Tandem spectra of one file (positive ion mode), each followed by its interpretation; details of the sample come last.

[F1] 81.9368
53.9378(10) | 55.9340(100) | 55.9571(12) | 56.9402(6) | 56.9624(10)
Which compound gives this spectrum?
Likely inorganic or metal-containing ion. Observed at 11 s.

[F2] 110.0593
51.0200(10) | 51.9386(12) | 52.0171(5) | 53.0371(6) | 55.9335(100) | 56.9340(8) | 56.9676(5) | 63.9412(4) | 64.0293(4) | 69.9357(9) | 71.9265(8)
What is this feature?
Ion formula probably C6H8NO+. Much of the strong signal is not assigned to this ion. Observed at 30 s.

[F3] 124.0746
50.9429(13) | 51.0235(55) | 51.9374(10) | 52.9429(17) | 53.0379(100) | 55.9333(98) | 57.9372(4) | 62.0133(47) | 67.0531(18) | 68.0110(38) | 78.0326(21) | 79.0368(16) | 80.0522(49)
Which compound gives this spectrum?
C7H10NO+; most likely C7H9NO as [M+H]+. No structure assigned. This scan alone may not settle the call. Observed at 32 s.
Peak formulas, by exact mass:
78.0326 = C5H4N+
67.0531 = C5H7+
53.0379 = C4H5+
51.0235 = C4H3+

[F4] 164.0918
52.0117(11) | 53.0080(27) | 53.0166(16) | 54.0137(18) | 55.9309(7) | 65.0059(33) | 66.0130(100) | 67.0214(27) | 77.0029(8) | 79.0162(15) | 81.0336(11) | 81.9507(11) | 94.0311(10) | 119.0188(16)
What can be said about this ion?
The ion is C7H10N5+. This scan alone may not settle the call. Much of the strong signal is not assigned to this ion. Observed at 35 s.

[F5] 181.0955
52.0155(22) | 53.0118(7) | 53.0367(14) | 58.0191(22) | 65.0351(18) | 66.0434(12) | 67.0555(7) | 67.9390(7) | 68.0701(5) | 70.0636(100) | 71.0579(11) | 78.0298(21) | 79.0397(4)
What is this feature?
The ion is C9H13N2O2+. This scan alone may not settle the call. Observed at 40 s.
Peak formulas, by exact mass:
70.0636 = C4H8N+
67.0555 = C5H7+
53.0118 = C2HN2+

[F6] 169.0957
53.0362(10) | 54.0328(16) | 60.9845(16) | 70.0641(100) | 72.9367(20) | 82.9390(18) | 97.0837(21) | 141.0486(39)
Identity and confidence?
Ion formula probably C8H13N2O2+. Observed at 41 s.
Peak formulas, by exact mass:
70.0641 = C4H8N+
54.0328 = C3H4N+

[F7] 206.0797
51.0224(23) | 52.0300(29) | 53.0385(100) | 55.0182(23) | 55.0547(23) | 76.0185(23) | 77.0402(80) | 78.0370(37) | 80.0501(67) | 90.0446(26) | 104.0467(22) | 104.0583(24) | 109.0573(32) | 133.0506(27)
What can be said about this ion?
C11H12NO3+; most likely C11H11NO3 as [M+H]+. No structure assigned. This scan alone may not settle the call. Observed at 41 s.
Peak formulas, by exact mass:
80.0501 = C5H6N+
55.0547 = C4H7+
55.0182 = C3H3O+
53.0385 = C4H5+
51.0224 = C4H3+

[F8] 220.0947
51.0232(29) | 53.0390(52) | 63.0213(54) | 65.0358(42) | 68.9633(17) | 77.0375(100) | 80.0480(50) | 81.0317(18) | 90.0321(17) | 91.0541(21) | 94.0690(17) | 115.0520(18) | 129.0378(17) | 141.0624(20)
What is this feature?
Ion formula probably C12H14NO3+. This scan alone may not settle the call. Observed at 44 s.
Peak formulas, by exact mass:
91.0541 = C7H7+
90.0321 = C6H4N+
81.0317 = C5H5O+
80.0480 = C5H6N+
77.0375 = C6H5+
63.0213 = C5H3+
53.0390 = C4H5+
51.0232 = C4H3+

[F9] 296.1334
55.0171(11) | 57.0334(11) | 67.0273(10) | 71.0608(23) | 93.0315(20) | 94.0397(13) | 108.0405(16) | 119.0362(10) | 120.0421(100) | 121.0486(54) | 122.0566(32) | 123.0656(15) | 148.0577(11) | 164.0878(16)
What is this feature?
[M+H]+ of C12H17N5O4, probably N6,N6-Dimethyladenosine, CN(C)c1ncnc2c1ncn2C1OC(CO)C(O)C1O. Observed at 45 s.
Peak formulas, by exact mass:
121.0486 = C4H9O4+
94.0397 = C4H4N3+
71.0608 = C3H7N2+
67.0273 = C3H3N2+
57.0334 = C3H5O+
55.0171 = C3H3O+
Structure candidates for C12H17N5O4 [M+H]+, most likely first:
N6,N6-Dimethyladenosine, CN(C)c1ncnc2c1ncn2C1OC(CO)C(O)C1O (0.75)
something else (0.25)

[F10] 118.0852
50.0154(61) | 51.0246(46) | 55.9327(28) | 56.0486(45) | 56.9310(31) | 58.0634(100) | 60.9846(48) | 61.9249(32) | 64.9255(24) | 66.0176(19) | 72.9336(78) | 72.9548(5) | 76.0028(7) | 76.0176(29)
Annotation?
The ion is C5H12NO2+. This scan alone may not settle the call. Much of the strong signal is not assigned to this ion. Observed at 46 s.

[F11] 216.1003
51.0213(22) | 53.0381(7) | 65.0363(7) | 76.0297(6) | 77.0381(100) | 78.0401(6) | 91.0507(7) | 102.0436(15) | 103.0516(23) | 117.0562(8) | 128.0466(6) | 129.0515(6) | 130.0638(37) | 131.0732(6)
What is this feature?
C13H14NO2+; most likely C13H13NO2 as [M+H]+. No structure assigned. Observed at 49 s.
Peak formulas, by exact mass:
130.0638 = C9H8N+
77.0381 = C6H5+
53.0381 = C4H5+
51.0213 = C4H3+

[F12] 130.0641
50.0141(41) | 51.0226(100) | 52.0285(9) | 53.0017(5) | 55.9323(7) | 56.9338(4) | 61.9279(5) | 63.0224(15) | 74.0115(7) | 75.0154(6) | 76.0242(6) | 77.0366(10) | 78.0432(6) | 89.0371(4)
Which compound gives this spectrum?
Ion formula probably C9H8N+. This scan alone may not settle the call. Observed at 50 s.
Peak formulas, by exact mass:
89.0371 = C7H5+
63.0224 = C5H3+
51.0226 = C4H3+

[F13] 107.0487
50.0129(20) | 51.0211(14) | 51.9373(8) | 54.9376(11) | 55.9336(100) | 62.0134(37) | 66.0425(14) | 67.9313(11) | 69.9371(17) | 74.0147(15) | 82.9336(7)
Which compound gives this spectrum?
The ion is C7H7O+. This scan alone may not settle the call. Much of the strong signal is not assigned to this ion. Observed at 50 s.

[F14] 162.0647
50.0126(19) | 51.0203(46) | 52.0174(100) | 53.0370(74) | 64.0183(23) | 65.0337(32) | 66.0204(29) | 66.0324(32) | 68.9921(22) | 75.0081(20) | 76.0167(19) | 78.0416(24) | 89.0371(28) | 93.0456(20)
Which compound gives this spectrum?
Ion formula probably C8H8N3O+. Observed at 54 s.
Peak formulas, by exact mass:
93.0456 = C5H5N2+
89.0371 = C7H5+
66.0324 = C4H4N+
64.0183 = C4H2N+
53.0370 = C4H5+
52.0174 = C3H2N+

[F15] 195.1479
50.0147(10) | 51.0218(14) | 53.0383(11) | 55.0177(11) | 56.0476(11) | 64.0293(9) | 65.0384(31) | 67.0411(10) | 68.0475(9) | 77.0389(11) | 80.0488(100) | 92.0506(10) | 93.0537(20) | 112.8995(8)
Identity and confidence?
Ion formula probably C11H19N2O+. This ion alone may not settle the call. Observed at 54 s.
Peak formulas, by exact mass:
92.0506 = C6H6N+
80.0488 = C5H6N+
77.0389 = C6H5+
65.0384 = C5H5+
55.0177 = C3H3O+
53.0383 = C4H5+
51.0218 = C4H3+

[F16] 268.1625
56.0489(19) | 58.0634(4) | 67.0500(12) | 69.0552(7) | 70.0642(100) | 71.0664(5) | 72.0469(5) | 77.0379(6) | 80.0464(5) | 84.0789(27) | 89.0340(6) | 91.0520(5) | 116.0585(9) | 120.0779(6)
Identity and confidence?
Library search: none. No confident formula. Small ions: 84.0789 C5H10N+, 70.0642 C4H8N+, 56.0489 C3H6N+. Observed at 55 s.

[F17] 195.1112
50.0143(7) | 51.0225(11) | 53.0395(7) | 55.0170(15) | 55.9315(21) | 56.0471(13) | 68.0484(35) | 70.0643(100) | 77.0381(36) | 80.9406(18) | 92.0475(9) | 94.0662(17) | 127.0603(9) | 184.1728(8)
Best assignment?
Ion formula probably C10H15N2O2+. Observed at 56 s.
Peak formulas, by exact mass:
94.0662 = C6H8N+
77.0381 = C6H5+
70.0643 = C4H8N+
68.0484 = C4H6N+
55.0170 = C3H3O+
53.0395 = C4H5+
51.0225 = C4H3+
Structure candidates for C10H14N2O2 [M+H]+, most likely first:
O=C1C2CCCN2C(=O)C2CCCN12 (0.34)
something else (0.66)

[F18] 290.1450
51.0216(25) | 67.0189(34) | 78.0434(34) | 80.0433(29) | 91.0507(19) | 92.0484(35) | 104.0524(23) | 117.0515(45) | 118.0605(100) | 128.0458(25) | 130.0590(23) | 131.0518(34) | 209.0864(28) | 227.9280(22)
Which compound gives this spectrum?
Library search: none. No confident formula. Small ions: 67.0189 C4H3O+. Observed at 56 s.

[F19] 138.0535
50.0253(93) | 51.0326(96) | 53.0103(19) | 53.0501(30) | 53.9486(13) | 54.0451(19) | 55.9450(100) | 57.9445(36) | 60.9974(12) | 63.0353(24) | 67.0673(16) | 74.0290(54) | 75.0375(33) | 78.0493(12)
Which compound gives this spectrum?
The ion is C7H8NO2+. This scan alone may not settle the call. Much of the strong signal is not assigned to this ion. Observed at 57 s.

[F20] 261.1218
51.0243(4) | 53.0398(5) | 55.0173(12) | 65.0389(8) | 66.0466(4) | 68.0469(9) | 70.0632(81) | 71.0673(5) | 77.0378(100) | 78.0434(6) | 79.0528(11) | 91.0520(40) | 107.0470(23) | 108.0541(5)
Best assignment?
cyclo(tyrosyl-prolyl), O=C1NC(Cc2ccc(O)cc2)C(=O)N2CCCC12 or a close isomer (C14H16N2O3, [M+H]+). Observed at 60 s.

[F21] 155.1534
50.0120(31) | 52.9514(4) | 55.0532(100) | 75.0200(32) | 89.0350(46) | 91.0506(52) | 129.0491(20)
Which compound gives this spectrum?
Ion formula probably C9H19N2+. Much of the strong signal is not assigned to this ion. Observed at 60 s.

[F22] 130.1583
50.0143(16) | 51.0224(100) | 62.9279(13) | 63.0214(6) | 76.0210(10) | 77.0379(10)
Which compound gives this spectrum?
The ion is C8H20N+. Observed at 61 s.

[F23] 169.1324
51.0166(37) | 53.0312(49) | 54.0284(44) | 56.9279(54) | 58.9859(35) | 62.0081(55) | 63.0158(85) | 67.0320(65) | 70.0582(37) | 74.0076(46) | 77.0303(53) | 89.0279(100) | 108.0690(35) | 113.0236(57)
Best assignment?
Ion formula probably C9H17N2O+. This ion alone may not settle the call. Much of the strong signal is not assigned to this ion. Observed at 64 s.

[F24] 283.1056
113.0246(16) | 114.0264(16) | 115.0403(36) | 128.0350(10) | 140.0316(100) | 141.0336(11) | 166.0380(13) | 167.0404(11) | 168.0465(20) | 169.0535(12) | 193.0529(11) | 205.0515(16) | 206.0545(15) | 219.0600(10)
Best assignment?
The ion is C16H15N2O3+. This scan alone may not settle the call. Much of the strong signal is not assigned to this ion. Observed at 64 s.

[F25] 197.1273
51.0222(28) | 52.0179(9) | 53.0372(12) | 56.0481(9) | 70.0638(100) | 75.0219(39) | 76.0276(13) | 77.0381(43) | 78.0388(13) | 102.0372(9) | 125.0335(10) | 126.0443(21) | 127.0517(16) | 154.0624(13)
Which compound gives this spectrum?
Ion formula probably C10H17N2O2+. Observed at 65 s.
Peak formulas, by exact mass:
125.0335 = C5H5N2O2+
77.0381 = C6H5+
70.0638 = C4H8N+
56.0481 = C3H6N+
53.0372 = C4H5+
52.0179 = C3H2N+
51.0222 = C4H3+

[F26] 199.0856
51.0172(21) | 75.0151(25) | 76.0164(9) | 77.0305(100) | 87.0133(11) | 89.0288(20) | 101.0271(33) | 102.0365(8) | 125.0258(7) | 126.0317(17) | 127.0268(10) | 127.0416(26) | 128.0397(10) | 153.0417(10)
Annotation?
The ion is C12H11N2O+. This scan alone may not settle the call. Much of the strong signal is not assigned to this ion. Observed at 65 s.

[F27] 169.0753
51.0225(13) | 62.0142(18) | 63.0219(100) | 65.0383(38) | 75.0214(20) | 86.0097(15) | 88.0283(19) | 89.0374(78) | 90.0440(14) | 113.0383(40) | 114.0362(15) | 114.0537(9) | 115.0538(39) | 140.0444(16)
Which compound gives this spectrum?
Tentatively Norharman, c1ccc2c(c1)[nH]c1cnccc12 (C11H8N2, [M+H]+). Observed at 67 s.
Peak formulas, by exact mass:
115.0538 = C9H7+
113.0383 = C9H5+
89.0374 = C7H5+
65.0383 = C5H5+
63.0219 = C5H3+
51.0225 = C4H3+
Structure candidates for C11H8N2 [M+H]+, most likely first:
Norharman, c1ccc2c(c1)[nH]c1cnccc12 (0.52)
C1=Cc2c[nH]c3cccc(c23)C=N1 (0.04)
something else (0.44)

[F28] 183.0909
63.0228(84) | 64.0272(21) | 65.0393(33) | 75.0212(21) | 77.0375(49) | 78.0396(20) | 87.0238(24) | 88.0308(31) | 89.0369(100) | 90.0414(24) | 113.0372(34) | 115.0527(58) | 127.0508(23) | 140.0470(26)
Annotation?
Tentatively Harman, Cc1nccc2c1[nH]c1ccccc12 (C12H10N2, [M+H]+). Observed at 70 s.
Peak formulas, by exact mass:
115.0527 = C9H7+
113.0372 = C9H5+
89.0369 = C7H5+
77.0375 = C6H5+
65.0393 = C5H5+
63.0228 = C5H3+
Structure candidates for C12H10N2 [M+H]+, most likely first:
Harman, Cc1nccc2c1[nH]c1ccccc12 (0.53)
Marinoquinoline A, Cc1nc2ccccc2c2cc[nH]c12 (0.03)
something else (0.44)

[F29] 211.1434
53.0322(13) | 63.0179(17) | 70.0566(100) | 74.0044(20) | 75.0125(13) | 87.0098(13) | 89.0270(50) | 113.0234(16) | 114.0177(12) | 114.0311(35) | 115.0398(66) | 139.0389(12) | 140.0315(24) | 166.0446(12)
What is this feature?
Ion formula probably C11H19N2O2+. This scan alone may not settle the call. Much of the strong signal is not assigned to this ion. Observed at 70 s.

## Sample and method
Sample origin: Antarctic bacteria
Acquired on: Agilent QTOF
Medium: IMA
Project: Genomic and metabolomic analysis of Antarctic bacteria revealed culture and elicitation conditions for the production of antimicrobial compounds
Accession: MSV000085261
